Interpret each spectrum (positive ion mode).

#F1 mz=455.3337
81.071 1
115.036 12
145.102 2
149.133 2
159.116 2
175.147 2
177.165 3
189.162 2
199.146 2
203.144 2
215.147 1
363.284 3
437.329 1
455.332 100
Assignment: Ion formula probably C24H48NaO6+. (p = 0.54). RT 430 s.
Peaks:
- 115.036 C3H8NaO3+
- 145.102 C11H13+
- 149.133 C11H17+
- 159.116 C12H15+
- 175.147 C13H19+
- 455.332 C24H48NaO6+ precursor

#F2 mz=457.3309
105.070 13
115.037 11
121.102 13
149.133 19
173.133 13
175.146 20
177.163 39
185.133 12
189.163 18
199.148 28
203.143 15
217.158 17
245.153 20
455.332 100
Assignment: Ion formula probably C29H45O4+. RT 429 s.

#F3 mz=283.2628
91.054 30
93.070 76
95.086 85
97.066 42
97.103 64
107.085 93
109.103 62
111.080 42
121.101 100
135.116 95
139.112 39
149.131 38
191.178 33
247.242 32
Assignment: Ion C18H35O2+, likely [M+H]+ of C18H34O2; structure open. Class: Fatty Acyls. (p = 0.86). RT 424 s.
Peaks:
- 91.054 C7H7+
- 93.070 C7H9+
- 95.086 C7H11+
- 107.085 C8H11+
- 111.080 C7H11O+
- 121.101 C9H13+
- 135.116 C10H15+
- 247.242 C18H31+

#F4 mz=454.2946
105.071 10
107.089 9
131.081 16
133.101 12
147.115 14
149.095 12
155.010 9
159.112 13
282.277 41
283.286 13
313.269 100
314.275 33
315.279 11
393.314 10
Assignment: Ion formula probably C28H40NO4+. Much of the strong signal is not assigned to this ion. RT 386 s.

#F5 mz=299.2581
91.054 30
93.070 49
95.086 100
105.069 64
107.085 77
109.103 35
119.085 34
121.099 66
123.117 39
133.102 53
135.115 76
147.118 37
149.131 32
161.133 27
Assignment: Tentatively 10-Oxooctadecanoic acid, CCCCCCCCC(=O)CCCCCCCCC(=O)O (C18H34O3, [M+H]+). Class: Fatty Acyls. This scan alone may not settle the call. (p = 0.59). RT 397 s.
Peaks:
- 91.054 C7H7+
- 93.070 C7H9+
- 95.086 C7H11+
- 105.069 C8H9+
- 107.085 C8H11+
- 119.085 C9H11+
- 123.117 C9H15+
Candidates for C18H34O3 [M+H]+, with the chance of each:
- 0.59 10-Oxooctadecanoic acid, CCCCCCCCC(=O)CCCCCCCCC(=O)O
- 0.41 none of these

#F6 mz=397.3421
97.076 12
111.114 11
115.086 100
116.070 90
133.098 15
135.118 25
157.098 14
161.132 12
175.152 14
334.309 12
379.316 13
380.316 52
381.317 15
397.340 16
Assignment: Likely the lipid FA 18:1 amide of ornithine (C23H44N2O3, [M+H]+). (p = 0.76). RT 374 s.
Peaks:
- 97.076 C5H9N2+
- 115.086 C5H11N2O+
- 116.070 C5H10NO2+
- 133.098 C5H13N2O2+
- 161.132 C12H17+
- 334.309 C22H40NO+
- 380.316 C23H42NO3+
- 397.340 C23H45N2O3+ precursor

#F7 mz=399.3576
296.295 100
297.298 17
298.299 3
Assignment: Likely pendecamaine, CCCCCCCCCCCCCCCC(=O)NCCC[N+](C)(C)CC(=O)[O-] or a close isomer (C23H46N2O3, [M+H]+). Class: Carboxylic acids and derivatives. (p = 0.80). RT 389 s.
Peaks:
- 296.295 C19H38NO+
Candidates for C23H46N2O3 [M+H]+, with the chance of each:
- 0.80 pendecamaine, CCCCCCCCCCCCCCCC(=O)NCCC[N+](C)(C)CC(=O)[O-]
- 0.20 none of these

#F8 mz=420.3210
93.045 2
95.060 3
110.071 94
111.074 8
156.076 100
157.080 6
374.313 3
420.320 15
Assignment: A weak lead: FA 18:1 amide of histidine, C24H41N3O3, [M+H]+. (p = 0.54). RT 376 s.
Peaks:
- 110.071 C5H8N3+
- 156.076 C6H10N3O2+
- 420.320 C24H42N3O3+ precursor

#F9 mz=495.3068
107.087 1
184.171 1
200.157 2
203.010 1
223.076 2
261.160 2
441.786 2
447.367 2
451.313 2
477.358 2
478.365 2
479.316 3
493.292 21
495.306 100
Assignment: The ion is C29H44NaO5+. This ion alone may not settle the call. RT 381 s.

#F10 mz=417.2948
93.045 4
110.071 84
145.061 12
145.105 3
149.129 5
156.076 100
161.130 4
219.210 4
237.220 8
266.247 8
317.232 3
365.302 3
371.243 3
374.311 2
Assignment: Ion formula probably C21H41N2O6+. This scan alone may not settle the call. Much of the strong signal is not assigned to this ion. RT 376 s.

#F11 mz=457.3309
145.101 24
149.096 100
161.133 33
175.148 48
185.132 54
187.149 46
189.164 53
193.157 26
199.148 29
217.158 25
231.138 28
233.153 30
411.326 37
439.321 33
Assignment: Ion C29H45O4+, likely [M+H]+ of C29H44O4; structure open. (p = 0.84). RT 382 s.
Peaks:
- 145.101 C11H13+
- 149.096 C10H13O+
- 161.133 C12H17+
- 175.148 C13H19+
- 185.132 C14H17+
- 189.164 C14H21+
- 199.148 C15H19+
- 217.158 C15H21O+
- 231.138 C15H19O2+
- 233.153 C15H21O2+
Candidates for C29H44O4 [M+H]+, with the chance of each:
- 0.11 30-Norhederagenin, C=C1CCC2(C(=O)O)CCC3(C)C(=CCC4C5(C)CCC(O)C(C)(CO)C5CCC43C)C2C1
- 0.04 CC(C)=CCCC1=C2C(CC3(C)C2CC(O)C2C4(C)CCC(O)C(C)C4CCC23C)OC1=O
- 0.85 none of these

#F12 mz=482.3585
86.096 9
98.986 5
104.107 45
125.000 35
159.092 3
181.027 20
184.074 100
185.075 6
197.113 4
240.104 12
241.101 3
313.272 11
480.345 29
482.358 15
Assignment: Likely the lipid LPC O-16:0 (C24H52NO6P, [M+H]+). (p = 0.73). RT 404 s.
Peaks:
- 86.096 C5H12N+
- 104.107 C5H14NO+
- 125.000 C2H6O4P+
- 184.074 C5H15NO4P+
- 313.272 C19H37O3+
- 482.358 C24H53NO6P+ precursor

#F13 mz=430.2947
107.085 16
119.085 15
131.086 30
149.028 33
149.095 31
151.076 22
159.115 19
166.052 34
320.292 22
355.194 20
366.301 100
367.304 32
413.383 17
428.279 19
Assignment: Ion formula probably C26H40NO4+. RT 423 s.

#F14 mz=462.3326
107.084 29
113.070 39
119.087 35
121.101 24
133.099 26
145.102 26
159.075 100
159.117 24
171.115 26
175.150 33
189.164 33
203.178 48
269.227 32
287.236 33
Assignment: Ion C26H44N3O4+, likely [M+H]+ of C26H43N3O4; structure open. This scan alone may not settle the call. (p = 0.71). RT 397 s.
Peaks:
- 113.070 C5H9N2O+
- 121.101 C9H13+
- 145.102 C11H13+
- 159.075 C6H11N2O3+
- 159.117 C12H15+
- 171.115 C13H15+
- 287.236 C20H31O+

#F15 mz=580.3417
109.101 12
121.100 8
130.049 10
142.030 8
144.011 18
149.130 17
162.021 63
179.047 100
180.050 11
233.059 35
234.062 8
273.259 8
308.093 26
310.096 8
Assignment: Tentatively CC(C)=CCCC(C)=CCCC(C)=CCCC(C)=CCSCC(NC(=O)CCC(N)C(=O)O)C(=O)NCC(=O)O or a related isomer (C30H49N3O6S, [M+H]+). Class: Carboxylic acids and derivatives. (p = 0.60). RT 380 s.
Peaks:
- 109.101 C8H13+
- 130.049 C5H8NO3+
- 144.011 C5H6NO2S+
- 179.047 C5H11N2O3S+
Candidates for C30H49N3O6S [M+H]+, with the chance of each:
- 0.60 CC(C)=CCCC(C)=CCCC(C)=CCCC(C)=CCSCC(NC(=O)CCC(N)C(=O)O)C(=O)NCC(=O)O
- 0.09 CC(C)=CCCC(C)=CCCC(C)=CCCC(C)=CCNC(CCC(=O)NC(CS)C(=O)NCC(=O)O)C(=O)O
- 0.31 none of these

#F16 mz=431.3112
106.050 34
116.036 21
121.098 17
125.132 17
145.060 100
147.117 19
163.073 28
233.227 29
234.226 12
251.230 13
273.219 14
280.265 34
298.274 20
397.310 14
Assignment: Ion formula probably C22H43N2O6+. (p = 0.55). RT 391 s.
Peaks:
- 106.050 C3H8NO3+
- 116.036 C7H4N2+•
- 125.132 C9H17+
- 145.060 C5H9N2O3+
- 147.117 C11H15+
- 298.274 C18H36NO2+

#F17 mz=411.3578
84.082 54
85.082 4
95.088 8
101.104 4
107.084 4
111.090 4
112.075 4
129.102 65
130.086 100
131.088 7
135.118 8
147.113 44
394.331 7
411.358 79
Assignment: Likely the lipid FA 18:1 amide of lysine (C24H46N2O3, [M+H]+). (p = 0.76). RT 376 s.
Peaks:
- 107.084 C8H11+
- 129.102 C6H13N2O+
- 130.086 C6H12NO2+
- 147.113 C6H15N2O2+
- 394.331 C24H44NO3+
- 411.358 C24H47N2O3+ precursor

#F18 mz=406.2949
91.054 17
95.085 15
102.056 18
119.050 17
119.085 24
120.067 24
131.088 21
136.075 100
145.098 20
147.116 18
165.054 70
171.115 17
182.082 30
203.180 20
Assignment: Tentatively Tyr-C15:0, CCCCCCCCCCCCCCC(=O)NC(Cc1ccc(O)cc1)C(=O)O or a related isomer (C24H39NO4, [M+H]+). This scan alone may not settle the call. (p = 0.61). RT 423 s.
Peaks:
- 91.054 C7H7+
- 95.085 C7H11+
- 119.085 C9H11+
- 136.075 C8H10NO+
- 147.116 C11H15+
- 165.054 C9H9O3+
- 203.180 C15H23+
Candidates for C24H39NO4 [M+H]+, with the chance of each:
- 0.18 Tyr-C15:0, CCCCCCCCCCCCCCC(=O)NC(Cc1ccc(O)cc1)C(=O)O
- 0.06 methyl 3-(4-hydroxyphenyl)-2-(tetradecanoylamino)propanoate, CCCCCCCCCCCCCC(=O)NC(Cc1ccc(O)cc1)C(=O)OC
- 0.76 none of these

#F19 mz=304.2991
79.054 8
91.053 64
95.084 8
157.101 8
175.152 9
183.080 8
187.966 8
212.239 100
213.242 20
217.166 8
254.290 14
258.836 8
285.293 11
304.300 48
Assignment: Ion formula probably C21H38N+. RT 372 s.

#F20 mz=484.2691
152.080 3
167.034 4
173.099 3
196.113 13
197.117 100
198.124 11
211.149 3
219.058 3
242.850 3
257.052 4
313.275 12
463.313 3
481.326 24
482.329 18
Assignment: Ion formula probably C28H38NO6+. (p = 0.67). RT 400 s.
Peaks:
- 197.117 C11H17O3+
- 313.275 C22H35N+•

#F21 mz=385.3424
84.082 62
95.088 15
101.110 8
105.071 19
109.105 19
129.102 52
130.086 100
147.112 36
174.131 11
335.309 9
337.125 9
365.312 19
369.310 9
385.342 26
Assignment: Tentatively Lys-C16:0, CCCCCCCCCCCCCCCC(=O)NC(CCCCN)C(=O)O or a related isomer (C22H44N2O3, [M+H]+). Class: Carboxylic acids and derivatives. (p = 0.70). RT 368 s.
Peaks:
- 129.102 C6H13N2O+
- 130.086 C6H12NO2+
- 147.112 C6H15N2O2+
- 369.310 C21H41N2O3+
- 385.342 C22H45N2O3+ precursor
Candidates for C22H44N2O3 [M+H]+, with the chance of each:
- 0.22 Lys-C16:0, CCCCCCCCCCCCCCCC(=O)NC(CCCCN)C(=O)O
- 0.18 2-amino-6-(hexadecanoylamino)hexanoic acid, CCCCCCCCCCCCCCCC(=O)NCCCCC(N)C(=O)O
- 0.60 none of these

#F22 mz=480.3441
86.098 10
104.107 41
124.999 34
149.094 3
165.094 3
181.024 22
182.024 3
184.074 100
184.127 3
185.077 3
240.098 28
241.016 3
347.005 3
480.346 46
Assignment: The ion is C24H51NO6P+. This scan alone may not settle the call. RT 405 s.

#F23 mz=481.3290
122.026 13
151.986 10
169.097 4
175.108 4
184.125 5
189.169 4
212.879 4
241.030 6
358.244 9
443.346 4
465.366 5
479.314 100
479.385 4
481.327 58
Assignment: The ion is C29H46NaO4+. This ion alone may not settle the call. RT 382 s.

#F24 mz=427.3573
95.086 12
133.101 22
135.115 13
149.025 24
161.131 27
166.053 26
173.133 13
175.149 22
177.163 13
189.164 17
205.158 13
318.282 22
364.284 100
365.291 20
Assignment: Ion formula probably C29H47O2+. This scan alone may not settle the call. Much of the strong signal is not assigned to this ion. RT 402 s.

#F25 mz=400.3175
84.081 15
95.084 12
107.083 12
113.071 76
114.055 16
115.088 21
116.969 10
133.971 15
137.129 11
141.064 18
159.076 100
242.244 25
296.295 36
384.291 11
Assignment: Ion formula probably C21H42N3O4+. Class: Carboxylic acids and derivatives. (p = 0.68). RT 383 s.
Peaks:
- 84.081 C5H10N+
- 113.071 C5H9N2O+
- 114.055 C5H8NO2+
- 159.076 C6H11N2O3+
- 296.295 C19H38NO+

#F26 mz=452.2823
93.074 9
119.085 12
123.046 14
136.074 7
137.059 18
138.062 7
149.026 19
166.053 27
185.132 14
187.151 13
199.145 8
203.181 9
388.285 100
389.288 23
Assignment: Ion formula probably C25H42NO4S+. RT 403 s.

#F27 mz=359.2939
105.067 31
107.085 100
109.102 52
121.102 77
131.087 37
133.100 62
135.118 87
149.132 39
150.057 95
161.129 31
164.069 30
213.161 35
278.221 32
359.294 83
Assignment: The ion is C24H39O2+. RT 415 s.

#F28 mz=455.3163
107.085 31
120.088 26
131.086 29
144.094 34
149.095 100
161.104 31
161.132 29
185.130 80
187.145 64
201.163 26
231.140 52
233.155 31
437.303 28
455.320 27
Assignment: The ion is C29H43O4+. This scan alone may not settle the call. RT 400 s.

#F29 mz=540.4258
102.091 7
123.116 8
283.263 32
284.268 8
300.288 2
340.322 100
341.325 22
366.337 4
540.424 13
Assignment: The ion is C31H58NO6+. RT 428 s.

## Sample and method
Species: Mus musculus
Instrument: impact
Run details: health: healthy; method: C18 RP-UHPLC, Bruker Maxis Impact, positive ESI; extract: methanol-water (1:1); material: caecum tissue
Title: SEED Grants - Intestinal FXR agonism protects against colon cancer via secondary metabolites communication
